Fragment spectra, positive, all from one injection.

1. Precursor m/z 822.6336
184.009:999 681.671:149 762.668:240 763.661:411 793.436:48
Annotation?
Best ion formula, uncertain: C48H89NO7P+. A better scan would help confirm this. Observed at 22.1 min.

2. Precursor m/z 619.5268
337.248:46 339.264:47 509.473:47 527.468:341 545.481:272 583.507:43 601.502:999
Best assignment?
Best ion formula, uncertain: C39H71O5+. A better scan would help confirm this. Much of the strong signal is not assigned to this ion. Observed at 22.3 min.

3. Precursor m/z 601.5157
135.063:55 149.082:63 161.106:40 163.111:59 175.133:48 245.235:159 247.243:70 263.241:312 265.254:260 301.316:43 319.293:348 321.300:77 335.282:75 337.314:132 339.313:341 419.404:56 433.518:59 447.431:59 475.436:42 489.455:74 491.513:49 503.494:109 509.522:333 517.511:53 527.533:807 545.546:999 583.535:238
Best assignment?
Best ion formula, uncertain: C39H69O4+. Much of the strong signal is not assigned to this ion. Observed at 22.2 min.

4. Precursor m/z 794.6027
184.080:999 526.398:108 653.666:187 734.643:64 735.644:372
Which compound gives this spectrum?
Best ion formula, uncertain: C46H85NO7P+. A better scan would help confirm this. Much of the strong signal is not assigned to this ion. Observed at 21.4 min.

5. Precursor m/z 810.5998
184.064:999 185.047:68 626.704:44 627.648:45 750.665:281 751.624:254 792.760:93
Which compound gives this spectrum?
Best ion formula, uncertain: C46H85NO8P+. A better scan would help confirm this. (p = 0.71). Observed at 20.8 min.

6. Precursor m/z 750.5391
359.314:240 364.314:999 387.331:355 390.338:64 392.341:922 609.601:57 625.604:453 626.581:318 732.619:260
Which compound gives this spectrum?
Best ion formula, uncertain: C43H77NO7P+. A better scan would help confirm this. Observed at 20.7 min.

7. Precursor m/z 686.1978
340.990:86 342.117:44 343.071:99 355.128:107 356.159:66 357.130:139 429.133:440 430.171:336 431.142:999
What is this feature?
Reads as siloxane background ion. A better scan would help confirm this. (p = 0.93). Observed at 21.6 min.

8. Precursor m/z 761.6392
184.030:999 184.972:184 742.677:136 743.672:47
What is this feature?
A weak lead: SM 38:1;O2, C43H87N2O6P, [M+H]+. The selected precursor is its M+2 isotope peak. (p = 0.54). Observed at 21.9 min.

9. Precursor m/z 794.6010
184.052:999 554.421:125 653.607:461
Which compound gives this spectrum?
Probably PC O-38:5, C46H84NO7P, as [M+H]+. A better scan would help confirm this. (p = 0.75). Observed at 20.8 min.

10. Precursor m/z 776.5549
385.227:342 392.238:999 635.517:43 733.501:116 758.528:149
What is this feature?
The ion is C45H79NO7P+. A better scan would help confirm this. Observed at 21.4 min.

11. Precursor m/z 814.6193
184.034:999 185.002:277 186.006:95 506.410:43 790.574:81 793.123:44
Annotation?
Best ion formula, uncertain: C46H87NO8P+. The selected precursor is its M+2 isotope peak. Observed at 21.6 min.

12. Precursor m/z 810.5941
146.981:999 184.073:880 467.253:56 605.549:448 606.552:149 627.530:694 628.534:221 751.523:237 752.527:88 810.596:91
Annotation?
The ion is C44H86NNaO8P+. A better scan would help confirm this. (p = 0.92). Observed at 21.8 min.
Annotated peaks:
- m/z 146.981 C2H5NaO4P+
- m/z 467.253 C23H41NaO6P+
- m/z 605.549 C39H73O4+
- m/z 627.530 C39H72NaO4+ (loss of C5H14NO4P)
- m/z 751.523 C41H77NaO8P+ (loss of C3H9N)
- m/z 810.596 C44H86NNaO8P+ precursor

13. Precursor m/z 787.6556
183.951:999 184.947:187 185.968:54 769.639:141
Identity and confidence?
Best ion formula, uncertain: C45H90N2O6P+. The selected precursor is its M+2 isotope peak. Observed at 22.2 min.

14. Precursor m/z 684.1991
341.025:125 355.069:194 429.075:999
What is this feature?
Reads as siloxane background ion. A better scan would help confirm this. (p = 0.93). Observed at 21.5 min.

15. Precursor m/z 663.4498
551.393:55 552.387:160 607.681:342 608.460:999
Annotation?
The ion is C42H64O4P+. A better scan would help confirm this. Much of the strong signal is not assigned to this ion. Observed at 20.9 min.

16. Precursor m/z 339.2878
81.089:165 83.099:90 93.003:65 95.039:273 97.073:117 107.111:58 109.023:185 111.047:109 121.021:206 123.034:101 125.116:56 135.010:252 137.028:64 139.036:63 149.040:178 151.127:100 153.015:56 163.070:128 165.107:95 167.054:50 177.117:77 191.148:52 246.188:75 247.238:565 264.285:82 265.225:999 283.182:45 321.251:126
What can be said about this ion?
The ion is C21H39O3+. A better scan would help confirm this. Much of the strong signal is not assigned to this ion. Observed at 22.3 min.

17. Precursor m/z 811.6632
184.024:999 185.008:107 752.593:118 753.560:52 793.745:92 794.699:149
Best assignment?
Best ion formula, uncertain: C47H92N2O6P+. A better scan would help confirm this. Observed at 21.9 min.

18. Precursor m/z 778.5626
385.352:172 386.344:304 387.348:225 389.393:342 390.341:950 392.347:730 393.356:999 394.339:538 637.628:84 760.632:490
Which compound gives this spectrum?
Best ion formula, uncertain: C45H79NO7P+. The selected precursor is its M+2 isotope peak. Observed at 21.3 min.

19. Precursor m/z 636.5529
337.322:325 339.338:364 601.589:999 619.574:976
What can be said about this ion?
Best ion formula, uncertain: C39H74NO5+. A better scan would help confirm this. Much of the strong signal is not assigned to this ion. Observed at 22.2 min.

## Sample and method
Organism or sample type: Homo sapiens
Mass spectrometer: LTQ Velos ETD
Method: LC-MS/MS lipidomics positive mode
Clinical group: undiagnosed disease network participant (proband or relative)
Material: blood plasma
Dataset: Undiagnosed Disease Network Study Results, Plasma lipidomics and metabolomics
